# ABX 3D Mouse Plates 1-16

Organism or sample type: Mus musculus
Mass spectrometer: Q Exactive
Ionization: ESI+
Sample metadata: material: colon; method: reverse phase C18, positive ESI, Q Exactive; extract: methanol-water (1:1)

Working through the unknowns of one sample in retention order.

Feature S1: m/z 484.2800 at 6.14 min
strong (>30%): 104.1072 [C5H14NO+] 176.9926 [C3H7NaO5P+] 184.0736 441.2384 [C21H39NaO6P+ (C2H5N lost)]
medium (5-30%): 84.0811 [C5H10N+] 86.0968 [C5H12N+] 105.1105 185.0777 423.2270 [C21H37NaO5P+ (C2H7NO lost)] 442.2422 484.2806 [precursor]
weak (<5%): 62.0606 70.0656 75.0540 89.0601 98.9847 120.9664 145.9981 155.0111 195.0043 199.0996 299.2593 313.2740 361.2722 462.0911
Annotation: A weak lead: LPE O-18:3, C23H44NO6P, [M+Na]+.

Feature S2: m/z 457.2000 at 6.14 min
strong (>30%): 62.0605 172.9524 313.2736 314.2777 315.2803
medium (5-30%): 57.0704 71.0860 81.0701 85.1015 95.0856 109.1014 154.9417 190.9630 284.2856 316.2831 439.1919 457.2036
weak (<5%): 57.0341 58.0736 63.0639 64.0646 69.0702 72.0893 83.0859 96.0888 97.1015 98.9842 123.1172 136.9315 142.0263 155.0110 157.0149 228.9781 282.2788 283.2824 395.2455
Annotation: By mass alone: 109.1014 C8H13+, 95.0856 C7H11+, 85.1015 C6H13+, 81.0701 C6H9+, 71.0860 C5H11+, 62.0605 C2H8NO+, 57.0704 C4H9+.

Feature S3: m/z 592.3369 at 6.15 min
strong (>30%): 104.1071 [C5H14NO+]
medium (5-30%): 86.0966 [C5H12N+] 146.9820 [C2H5NaO4P+] 533.2651 [C27H43NaO7P+ (C3H9N lost)]
weak (<5%): 67.0547 95.0856 105.1105 409.2712 532.2477 534.2711 592.3390 [precursor]
Annotation: A weak lead: LPC 22:5, C30H52NO7P, [M+Na]+.

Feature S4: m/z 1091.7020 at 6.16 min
strong (>30%): 184.0736 [C5H15NO4P+]
medium (5-30%): 86.0966 [C5H12N+] 104.1072 [C5H14NO+]
weak (<5%): 60.0812 70.0656 72.0810 84.0449 84.0809 120.0811 125.0004 129.1024 185.0774 546.3571
Annotation: A weak lead: LPC 20:3, C28H52NO7P, [2M+H]+. This ion alone may not settle the call.

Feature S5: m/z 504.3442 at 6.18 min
strong (>30%): 62.0605 [C2H8NO+] 86.0966 [C5H12N+] 104.1071 [C5H14NO+] 125.0000 [C2H6O4P+] 184.0734 [C5H15NO4P+] 363.2898 [C23H39O3+ (C3H12NO3P lost)] 504.3454 [precursor]
medium (5-30%): 60.0813 [C3H10N+] 67.0546 [C5H7+] 69.0702 [C5H9+] 79.0545 [C6H7+] 81.0701 [C6H9+] 93.0699 [C7H9+] 95.0856 [C7H11+] 105.0700 [C8H9+] 107.0856 [C8H11+] 109.1013 [C8H13+] 119.0856 [C9H11+] 121.1013 [C9H13+] 181.0262 [C5H10O5P+] 240.0997 [C8H19NO5P+] 332.2945 [C22H38NO+ (C4H13O5P lost)] 364.2929
weak (<5%): 55.0547 57.0340 83.0858 91.0543 [C7H7+] 98.9842 [H4O4P+] 105.1105 131.0856 133.1013 [C10H13+] 135.1168 [C10H15+] 145.1011 155.0102 271.2418 289.2516 [C20H33O+]
Annotation: A weak lead: LPC O-18:3, C26H50NO6P, [M+H]+.

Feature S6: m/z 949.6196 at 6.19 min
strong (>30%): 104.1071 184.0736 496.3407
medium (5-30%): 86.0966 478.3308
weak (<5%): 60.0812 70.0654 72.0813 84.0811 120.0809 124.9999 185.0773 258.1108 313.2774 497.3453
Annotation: By mass alone: 104.1071 C5H14NO+, 86.0966 C5H12N+.

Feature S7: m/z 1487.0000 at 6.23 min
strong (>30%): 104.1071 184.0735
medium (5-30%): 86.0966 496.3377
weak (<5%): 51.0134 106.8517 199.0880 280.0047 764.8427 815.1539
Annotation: By mass alone: 104.1071 C5H14NO+, 86.0966 C5H12N+.

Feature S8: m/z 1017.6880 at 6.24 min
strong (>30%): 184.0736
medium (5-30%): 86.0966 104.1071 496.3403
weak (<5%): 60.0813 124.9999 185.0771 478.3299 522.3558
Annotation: By mass alone: 104.1071 C5H14NO+, 86.0966 C5H12N+.

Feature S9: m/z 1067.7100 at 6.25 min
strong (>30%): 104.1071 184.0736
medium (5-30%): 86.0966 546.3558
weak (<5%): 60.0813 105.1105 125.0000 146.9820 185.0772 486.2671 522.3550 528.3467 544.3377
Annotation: By mass alone: 104.1071 C5H14NO+, 86.0966 C5H12N+.

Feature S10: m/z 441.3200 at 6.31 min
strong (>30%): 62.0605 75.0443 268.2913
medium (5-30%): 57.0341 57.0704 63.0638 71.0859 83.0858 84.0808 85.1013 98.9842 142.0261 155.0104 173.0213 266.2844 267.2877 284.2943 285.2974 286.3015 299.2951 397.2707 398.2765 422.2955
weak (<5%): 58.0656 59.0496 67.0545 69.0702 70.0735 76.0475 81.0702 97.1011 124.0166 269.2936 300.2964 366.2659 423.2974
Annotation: Tentative composition C25H45O6+. The call may need more than this one scan. Much of the strong signal is not assigned to this ion.

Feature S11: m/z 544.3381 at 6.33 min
strong (>30%): 104.1070 [C5H14NO+] 184.0734 [C5H15NO4P+]
medium (5-30%): 86.0965 [C5H12N+] 124.9999 [C2H6O4P+] 146.9818 485.2639 544.3391 [precursor]
weak (<5%): 60.0812 [C3H10N+] 69.0702 71.0732 81.0701 83.0856 95.0856 105.1104 185.0768 339.2899 [C21H39O3+] 486.2666 526.3290
Annotation: A weak lead: LPC 20:4, C28H50NO7P, [M+H]+.

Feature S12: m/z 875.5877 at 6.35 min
strong (>30%): 266.2842 [C18H36N+] 284.2946 [C18H38NO+] 420.2875 [C21H43NO5P+] 438.2980 [C21H45NO6P+]
medium (5-30%): 84.0810 [C5H10N+] 155.0104 [C3H8O5P+] 267.2870 364.2616 [C18H39NO4P+] 439.3023
weak (<5%): 58.0656 62.0605 70.0655 83.0857 86.0968 109.1013 142.0264 198.0526 285.2986 395.2554 421.2926 453.0016
Annotation: Tentative composition C42H89N2O12P2+.

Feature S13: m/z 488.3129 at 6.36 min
strong (>30%): 316.2997 [C22H38N+ (C3H9O6P lost)] 334.3107 [C22H40NO+ (C3H7O5P lost)] 470.3018 [C25H45NO5P+ (H2O lost)] 488.3117 [precursor]
medium (5-30%): 67.0547 [C5H7+] 69.0702 [C5H9+] 70.0655 [C4H8N+] 79.0543 [C6H7+] 81.0700 [C6H9+] 91.0541 [C7H7+] 93.0701 [C7H9+] 95.0857 [C7H11+] 98.9843 [H4O4P+] 104.1072 [C5H14NO+] 105.0700 [C8H9+] 107.0856 [C8H11+] 109.1011 [C8H13+] 121.1012 [C9H13+] 133.1011 [C10H13+] 135.1167 [C10H15+] 145.1008 [C11H13+] 335.3150
weak (<5%): 55.0546 [C4H7+] 56.0500 62.0605 [C2H8NO+] 83.0858 84.0809 [C5H10N+] 96.0810 [C6H10N+] 119.0855 [C9H11+] 142.0265 [C2H9NO4P+] 147.1171 [C11H15+] 149.1327 150.1280 155.0111 184.0737 414.2794
Annotation: C25H47NO6P+; most likely C25H46NO6P as [M+H]+. No structure assigned.
Candidates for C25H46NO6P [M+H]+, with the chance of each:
  CCCCCC=CCC=CCC=CCC=CCCCCNCCOP(=O)(O)OCC(O)CO (in silico), p=0.14
  CCCCCC=CCC=CCCCCCCCCC#COCC(O)COP(=O)(O)OCCN, p=0.06
  not listed, p=0.80

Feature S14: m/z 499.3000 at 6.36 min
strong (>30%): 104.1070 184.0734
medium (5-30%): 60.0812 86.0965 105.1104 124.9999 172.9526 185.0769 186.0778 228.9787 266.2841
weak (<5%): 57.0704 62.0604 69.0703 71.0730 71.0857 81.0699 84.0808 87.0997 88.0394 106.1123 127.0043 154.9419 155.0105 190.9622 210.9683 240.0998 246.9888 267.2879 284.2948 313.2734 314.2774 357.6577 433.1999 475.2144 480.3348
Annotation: By mass alone: 104.1070 C5H14NO+, 86.0965 C5H12N+, 60.0812 C3H10N+.

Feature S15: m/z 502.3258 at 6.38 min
strong (>30%): 104.1070 [C5H14NO+] 443.2538 [C21H41NaO6P+ (C3H9N lost)]
medium (5-30%): 86.0966 [C5H12N+] 444.2571 502.3275 [precursor]
weak (<5%): 60.0812 71.0732 105.1104 146.9819 459.2489
Annotation: C24H50NNaO6P+; most likely C24H50NO6P as [M+Na]+. No structure assigned.

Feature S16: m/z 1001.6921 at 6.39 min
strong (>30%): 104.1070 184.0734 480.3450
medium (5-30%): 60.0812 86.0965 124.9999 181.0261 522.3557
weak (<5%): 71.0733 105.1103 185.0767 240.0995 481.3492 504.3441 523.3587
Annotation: By mass alone: 104.1070 C5H14NO+, 86.0965 C5H12N+, 60.0812 C3H10N+.
